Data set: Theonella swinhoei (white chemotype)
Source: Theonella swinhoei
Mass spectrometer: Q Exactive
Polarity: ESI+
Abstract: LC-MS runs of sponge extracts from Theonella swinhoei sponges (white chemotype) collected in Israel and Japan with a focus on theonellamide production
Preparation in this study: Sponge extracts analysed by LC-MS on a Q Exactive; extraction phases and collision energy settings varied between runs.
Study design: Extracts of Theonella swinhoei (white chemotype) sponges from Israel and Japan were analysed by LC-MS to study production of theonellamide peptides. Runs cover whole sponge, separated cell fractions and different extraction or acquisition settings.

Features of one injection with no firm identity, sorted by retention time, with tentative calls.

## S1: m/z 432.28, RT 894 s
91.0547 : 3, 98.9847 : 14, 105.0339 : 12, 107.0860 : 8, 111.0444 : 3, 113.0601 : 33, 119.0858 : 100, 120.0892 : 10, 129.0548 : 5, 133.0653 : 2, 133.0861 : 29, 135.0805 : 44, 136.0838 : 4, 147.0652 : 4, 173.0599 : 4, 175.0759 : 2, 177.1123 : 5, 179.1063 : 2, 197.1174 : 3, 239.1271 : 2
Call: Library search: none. Formula: undetermined. Low-mass fragments fit 119.0858 C9H11+, 113.0601 C6H9O2+, 107.0860 C8H11+.

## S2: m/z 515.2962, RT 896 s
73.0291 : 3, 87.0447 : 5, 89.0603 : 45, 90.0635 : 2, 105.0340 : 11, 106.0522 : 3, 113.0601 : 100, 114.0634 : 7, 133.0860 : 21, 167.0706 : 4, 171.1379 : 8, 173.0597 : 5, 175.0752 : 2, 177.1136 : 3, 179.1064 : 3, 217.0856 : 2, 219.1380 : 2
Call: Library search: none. Formula: undetermined. Low-mass fragments fit 113.0601 C6H9O2+, 89.0603 C4H9O2+, 87.0447 C4H7O2+. Commonly read as 89.0603 (polyethylene glycol unit), though other structures fit.

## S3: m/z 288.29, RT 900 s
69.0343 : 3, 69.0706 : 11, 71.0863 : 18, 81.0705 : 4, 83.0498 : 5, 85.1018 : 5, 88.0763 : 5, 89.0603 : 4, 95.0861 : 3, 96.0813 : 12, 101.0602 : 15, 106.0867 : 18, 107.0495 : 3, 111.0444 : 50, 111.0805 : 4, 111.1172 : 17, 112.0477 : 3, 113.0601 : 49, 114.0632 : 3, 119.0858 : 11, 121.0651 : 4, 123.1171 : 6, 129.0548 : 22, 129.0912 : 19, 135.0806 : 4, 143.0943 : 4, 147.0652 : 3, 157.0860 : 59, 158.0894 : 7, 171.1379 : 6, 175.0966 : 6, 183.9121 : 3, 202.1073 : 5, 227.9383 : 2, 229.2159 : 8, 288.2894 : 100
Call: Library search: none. Formula: undetermined. Low-mass fragments fit 106.0867 C4H12NO2+, 89.0603 C4H9O2+, 88.0763 C4H10NO+, 85.1018 C6H13+, 83.0498 C5H7O+, 81.0705 C6H9+, 71.0863 C5H11+, 69.0706 C5H9+.

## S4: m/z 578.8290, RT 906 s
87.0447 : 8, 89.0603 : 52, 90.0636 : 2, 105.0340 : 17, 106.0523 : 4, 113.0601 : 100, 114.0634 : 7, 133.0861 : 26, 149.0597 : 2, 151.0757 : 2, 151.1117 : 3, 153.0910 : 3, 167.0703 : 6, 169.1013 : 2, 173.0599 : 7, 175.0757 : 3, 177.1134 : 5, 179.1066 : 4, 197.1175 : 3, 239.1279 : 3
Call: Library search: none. Formula: undetermined. Low-mass fragments fit 113.0601 C6H9O2+, 89.0603 C4H9O2+, 87.0447 C4H7O2+. Commonly read as 89.0603 (polyethylene glycol unit), though other structures fit.

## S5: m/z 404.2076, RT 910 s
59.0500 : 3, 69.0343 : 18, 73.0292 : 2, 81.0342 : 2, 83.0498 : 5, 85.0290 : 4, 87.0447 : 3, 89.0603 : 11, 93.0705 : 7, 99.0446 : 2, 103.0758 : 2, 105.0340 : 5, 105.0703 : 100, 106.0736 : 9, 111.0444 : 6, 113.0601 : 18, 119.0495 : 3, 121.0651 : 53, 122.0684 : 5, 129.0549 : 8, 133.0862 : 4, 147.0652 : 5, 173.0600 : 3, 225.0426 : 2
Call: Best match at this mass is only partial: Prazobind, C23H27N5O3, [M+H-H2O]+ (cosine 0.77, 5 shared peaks). Formula: undetermined. Low-mass fragments fit 129.0549 C6H9O3+, 121.0651 C8H9O+, 113.0601 C6H9O2+, 111.0444 C6H7O2+, 105.0703 C8H9+, 93.0705 C7H9+, 89.0603 C4H9O2+, 69.0343 C4H5O+.

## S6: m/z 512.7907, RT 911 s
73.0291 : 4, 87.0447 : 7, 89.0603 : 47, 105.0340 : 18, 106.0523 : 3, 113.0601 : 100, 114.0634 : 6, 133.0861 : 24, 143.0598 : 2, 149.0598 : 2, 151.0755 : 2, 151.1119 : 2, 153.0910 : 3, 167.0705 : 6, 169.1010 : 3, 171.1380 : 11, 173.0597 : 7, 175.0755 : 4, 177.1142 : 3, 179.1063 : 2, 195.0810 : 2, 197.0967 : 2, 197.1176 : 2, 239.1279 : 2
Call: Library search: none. Formula: undetermined. Low-mass fragments fit 113.0601 C6H9O2+, 89.0603 C4H9O2+, 87.0447 C4H7O2+. Commonly read as 89.0603 (polyethylene glycol unit), though other structures fit.

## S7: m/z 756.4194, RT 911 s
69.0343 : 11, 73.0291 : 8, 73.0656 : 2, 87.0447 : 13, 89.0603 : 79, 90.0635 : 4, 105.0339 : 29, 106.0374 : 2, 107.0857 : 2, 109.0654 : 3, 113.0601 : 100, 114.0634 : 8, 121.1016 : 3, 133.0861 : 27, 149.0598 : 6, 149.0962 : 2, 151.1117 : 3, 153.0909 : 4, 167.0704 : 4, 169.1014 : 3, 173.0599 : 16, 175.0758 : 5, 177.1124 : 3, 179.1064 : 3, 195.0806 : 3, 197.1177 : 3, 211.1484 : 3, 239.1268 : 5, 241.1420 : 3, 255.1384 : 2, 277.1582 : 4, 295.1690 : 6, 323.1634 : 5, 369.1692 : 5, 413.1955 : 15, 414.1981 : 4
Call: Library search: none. Formula: undetermined. Low-mass fragments fit 113.0601 C6H9O2+, 89.0603 C4H9O2+, 87.0447 C4H7O2+, 73.0291 C3H5O2+, 69.0343 C4H5O+. Commonly read as 89.0603 (polyethylene glycol unit), though other structures fit.

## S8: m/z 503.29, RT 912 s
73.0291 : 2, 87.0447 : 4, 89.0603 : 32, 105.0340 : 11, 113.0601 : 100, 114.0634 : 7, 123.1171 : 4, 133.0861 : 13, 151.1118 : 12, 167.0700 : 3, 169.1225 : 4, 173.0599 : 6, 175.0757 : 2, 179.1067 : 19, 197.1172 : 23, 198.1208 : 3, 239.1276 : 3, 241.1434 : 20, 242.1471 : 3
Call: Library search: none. Formula: undetermined. Low-mass fragments fit 113.0601 C6H9O2+, 89.0603 C4H9O2+. Commonly read as 89.0603 (polyethylene glycol unit), though other structures fit.

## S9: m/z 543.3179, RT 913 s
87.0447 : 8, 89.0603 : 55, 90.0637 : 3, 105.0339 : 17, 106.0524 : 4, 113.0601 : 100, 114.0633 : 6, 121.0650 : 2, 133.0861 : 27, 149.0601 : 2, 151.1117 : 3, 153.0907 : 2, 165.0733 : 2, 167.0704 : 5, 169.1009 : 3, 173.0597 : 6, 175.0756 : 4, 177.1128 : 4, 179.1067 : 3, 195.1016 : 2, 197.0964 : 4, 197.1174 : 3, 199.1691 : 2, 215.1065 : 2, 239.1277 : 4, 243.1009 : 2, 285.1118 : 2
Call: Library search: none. Formula: undetermined. Low-mass fragments fit 113.0601 C6H9O2+, 89.0603 C4H9O2+, 87.0447 C4H7O2+. Commonly read as 89.0603 (polyethylene glycol unit), though other structures fit.

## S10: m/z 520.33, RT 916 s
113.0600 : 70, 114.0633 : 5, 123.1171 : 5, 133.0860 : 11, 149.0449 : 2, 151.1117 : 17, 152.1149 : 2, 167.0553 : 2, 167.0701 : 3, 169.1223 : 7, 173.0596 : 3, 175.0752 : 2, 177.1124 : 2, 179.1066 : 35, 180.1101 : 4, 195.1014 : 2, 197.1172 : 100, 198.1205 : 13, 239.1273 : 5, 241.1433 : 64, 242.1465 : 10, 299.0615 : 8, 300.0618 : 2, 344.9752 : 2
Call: Reads as siloxane background ion. A better scan would help confirm this. Confidence 0.93.

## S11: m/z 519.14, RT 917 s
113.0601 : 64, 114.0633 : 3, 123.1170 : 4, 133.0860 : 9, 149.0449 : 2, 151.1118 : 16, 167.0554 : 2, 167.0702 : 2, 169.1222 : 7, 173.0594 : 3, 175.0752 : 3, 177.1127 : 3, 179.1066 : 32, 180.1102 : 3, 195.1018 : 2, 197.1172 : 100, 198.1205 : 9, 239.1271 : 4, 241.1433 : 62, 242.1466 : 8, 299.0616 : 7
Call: Reads as siloxane background ion. A better scan would help confirm this. Confidence 0.93.

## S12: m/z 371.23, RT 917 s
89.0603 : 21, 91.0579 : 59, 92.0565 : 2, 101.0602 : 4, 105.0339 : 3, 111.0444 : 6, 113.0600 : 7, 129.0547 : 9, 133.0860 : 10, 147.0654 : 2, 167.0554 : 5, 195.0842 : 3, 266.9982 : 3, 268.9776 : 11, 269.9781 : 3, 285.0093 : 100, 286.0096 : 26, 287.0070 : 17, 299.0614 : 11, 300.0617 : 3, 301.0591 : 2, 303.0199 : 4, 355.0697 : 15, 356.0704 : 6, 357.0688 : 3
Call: Reads as siloxane background ion. Confidence 0.95.

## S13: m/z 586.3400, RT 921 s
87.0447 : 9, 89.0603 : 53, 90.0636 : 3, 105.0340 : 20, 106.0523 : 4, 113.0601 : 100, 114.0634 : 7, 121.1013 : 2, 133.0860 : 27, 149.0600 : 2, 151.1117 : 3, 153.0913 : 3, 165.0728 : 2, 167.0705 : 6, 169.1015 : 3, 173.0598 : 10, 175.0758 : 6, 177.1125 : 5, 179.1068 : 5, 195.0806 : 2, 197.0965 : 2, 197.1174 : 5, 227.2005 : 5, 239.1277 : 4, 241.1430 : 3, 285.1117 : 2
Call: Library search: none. Formula: undetermined. Low-mass fragments fit 113.0601 C6H9O2+, 89.0603 C4H9O2+, 87.0447 C4H7O2+. Commonly read as 89.0603 (polyethylene glycol unit), though other structures fit.

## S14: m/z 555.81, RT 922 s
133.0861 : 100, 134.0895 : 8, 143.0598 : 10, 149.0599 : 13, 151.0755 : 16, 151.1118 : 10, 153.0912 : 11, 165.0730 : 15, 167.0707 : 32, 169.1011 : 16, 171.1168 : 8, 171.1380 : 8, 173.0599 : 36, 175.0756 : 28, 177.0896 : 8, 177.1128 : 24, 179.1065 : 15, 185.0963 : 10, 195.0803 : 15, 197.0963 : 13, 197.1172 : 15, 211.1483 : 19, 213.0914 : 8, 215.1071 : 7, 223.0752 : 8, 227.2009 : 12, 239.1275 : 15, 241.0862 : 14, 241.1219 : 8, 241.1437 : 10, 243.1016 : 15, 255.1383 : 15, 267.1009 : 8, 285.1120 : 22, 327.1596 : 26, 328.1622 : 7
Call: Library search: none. Formula: undetermined.

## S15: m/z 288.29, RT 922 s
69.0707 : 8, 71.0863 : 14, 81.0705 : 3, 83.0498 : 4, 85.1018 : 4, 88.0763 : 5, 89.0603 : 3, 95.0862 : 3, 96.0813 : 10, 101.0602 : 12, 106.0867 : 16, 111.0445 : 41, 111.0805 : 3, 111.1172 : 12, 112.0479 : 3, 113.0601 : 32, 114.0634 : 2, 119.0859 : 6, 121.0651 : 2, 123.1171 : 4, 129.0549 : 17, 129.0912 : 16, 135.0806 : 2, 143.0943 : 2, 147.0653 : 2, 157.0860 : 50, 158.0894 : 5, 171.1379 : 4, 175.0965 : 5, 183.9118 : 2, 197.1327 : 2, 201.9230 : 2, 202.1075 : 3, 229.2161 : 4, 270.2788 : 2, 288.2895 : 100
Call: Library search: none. Formula: undetermined. Low-mass fragments fit 106.0867 C4H12NO2+, 89.0603 C4H9O2+, 88.0763 C4H10NO+, 85.1018 C6H13+, 83.0498 C5H7O+, 81.0705 C6H9+, 71.0863 C5H11+, 69.0707 C5H9+.
